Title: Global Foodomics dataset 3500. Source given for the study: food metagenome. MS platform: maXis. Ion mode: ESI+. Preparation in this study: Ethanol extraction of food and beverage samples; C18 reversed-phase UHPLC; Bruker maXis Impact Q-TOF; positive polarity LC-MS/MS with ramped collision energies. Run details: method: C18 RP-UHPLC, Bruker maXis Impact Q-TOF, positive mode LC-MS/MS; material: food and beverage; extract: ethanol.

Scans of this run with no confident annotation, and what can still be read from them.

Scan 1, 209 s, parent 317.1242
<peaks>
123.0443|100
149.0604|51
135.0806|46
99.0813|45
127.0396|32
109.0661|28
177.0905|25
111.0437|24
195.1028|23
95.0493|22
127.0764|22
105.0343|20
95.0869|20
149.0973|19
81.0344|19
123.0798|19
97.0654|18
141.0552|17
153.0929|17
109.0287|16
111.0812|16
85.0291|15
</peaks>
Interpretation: Likely formula C14H20O8 ([M+H]+, ion C14H21O8+). Estimated probability 0.80.

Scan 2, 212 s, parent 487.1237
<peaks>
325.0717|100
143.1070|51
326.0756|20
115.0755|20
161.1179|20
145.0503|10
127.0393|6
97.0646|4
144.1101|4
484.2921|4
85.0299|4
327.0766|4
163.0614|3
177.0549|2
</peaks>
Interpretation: Precursor loses C6H10O5 to 325.0717. By mass alone: 161.1179 C8H17O3+. No confident formula. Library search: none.

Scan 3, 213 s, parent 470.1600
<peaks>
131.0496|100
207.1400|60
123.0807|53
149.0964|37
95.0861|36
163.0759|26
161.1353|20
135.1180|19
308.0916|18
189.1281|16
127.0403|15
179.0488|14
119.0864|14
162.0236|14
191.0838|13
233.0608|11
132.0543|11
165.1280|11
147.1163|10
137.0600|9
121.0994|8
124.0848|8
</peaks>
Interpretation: Likely formula C20H27N3O8S ([M+H]+, ion C20H28N3O8S+). Class: Carboxylic acids and derivatives. A better scan would help confirm this. Estimated probability 0.91.
Candidates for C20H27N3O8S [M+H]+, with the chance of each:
  0.21 COc1cc(C=CCSCC(NC(=O)CCC(N)C(=O)O)C(=O)NCC(=O)O)ccc1O
  0.05 COc1cc(C=CCNC(CCC(=O)NC(CS)C(=O)NCC(=O)O)C(=O)O)ccc1O (in silico)
  0.74 none of these
